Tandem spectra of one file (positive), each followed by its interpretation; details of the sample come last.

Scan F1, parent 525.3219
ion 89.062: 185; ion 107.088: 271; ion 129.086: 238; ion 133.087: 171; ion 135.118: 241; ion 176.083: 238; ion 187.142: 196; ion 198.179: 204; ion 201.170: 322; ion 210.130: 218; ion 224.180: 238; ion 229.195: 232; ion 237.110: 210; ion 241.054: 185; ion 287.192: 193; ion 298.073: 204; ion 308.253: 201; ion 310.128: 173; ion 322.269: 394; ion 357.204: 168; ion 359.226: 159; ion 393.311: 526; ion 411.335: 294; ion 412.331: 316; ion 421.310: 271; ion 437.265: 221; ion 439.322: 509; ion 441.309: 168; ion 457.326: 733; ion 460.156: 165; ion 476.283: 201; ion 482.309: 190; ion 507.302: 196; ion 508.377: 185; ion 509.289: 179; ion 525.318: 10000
Precursor loses C3H2O3 to 439.322. Low-mass fragments fit 135.118 C10H15+. No confident formula. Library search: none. Eluted at 329 s.

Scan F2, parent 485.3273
ion 120.092: 760; ion 133.103: 2522; ion 145.099: 1016; ion 161.129: 905; ion 165.132: 734; ion 167.108: 1343 = C10H15O2+; ion 175.147: 1514 = C13H19+; ion 177.162: 1494 = C13H21+; ion 187.148: 6729 = C14H19+; ion 188.148: 1796; ion 189.164: 2274 = C14H21+; ion 201.164: 937 = C15H21+; ion 203.177: 977 = C15H23+; ion 205.158: 1114 = C14H21O+; ion 207.128: 800; ion 215.178: 812 = C16H23+; ion 219.176: 1226 = C15H23O+; ion 221.149: 1140; ion 223.169: 1140 = C14H23O2+; ion 235.174: 1658; ion 247.172: 3977 = C16H23O2+; ion 297.250: 957; ion 375.303: 1416 = C28H39+; ion 393.316: 8672 = C28H41O+ (loss of C2H4O4); ion 394.315: 1422; ion 395.334: 996 = C28H43O+ (loss of C2H2O4); ion 397.316: 989; ion 411.327: 10000 = C28H43O2+ (loss of C2H2O3); ion 412.328: 2195; ion 413.335: 833; ion 421.314: 2189 = C29H41O2+ (loss of CH2O2 + H2O); ion 439.321: 3564 = C29H43O3+ (loss of CH2O2); ion 440.321: 1553; ion 441.334: 734 = C29H45O3+ (loss of CO2); ion 457.336: 7754; ion 458.329: 812
Best ion formula, uncertain: C30H45O5+. This scan alone may not settle the call. Eluted at 329 s.

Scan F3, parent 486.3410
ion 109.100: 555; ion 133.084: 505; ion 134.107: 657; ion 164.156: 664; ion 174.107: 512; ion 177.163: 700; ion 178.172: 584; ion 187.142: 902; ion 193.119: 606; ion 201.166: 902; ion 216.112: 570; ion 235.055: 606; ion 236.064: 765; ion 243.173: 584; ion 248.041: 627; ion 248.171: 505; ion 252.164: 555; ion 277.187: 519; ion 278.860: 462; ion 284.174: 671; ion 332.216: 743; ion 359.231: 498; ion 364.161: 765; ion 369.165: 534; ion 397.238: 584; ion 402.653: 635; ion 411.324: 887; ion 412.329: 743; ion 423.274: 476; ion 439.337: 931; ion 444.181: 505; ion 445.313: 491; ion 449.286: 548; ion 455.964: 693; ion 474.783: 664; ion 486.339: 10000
Best ion formula, uncertain: C24H49NNaO7+. Another ion of the same compound would help confirm this. Eluted at 327 s.

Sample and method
Source: Homo sapiens
Acquired on: maXis
Preparation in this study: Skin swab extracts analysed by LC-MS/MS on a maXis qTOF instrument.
Material: skin swab extract
Data set: skin swabs
Accession: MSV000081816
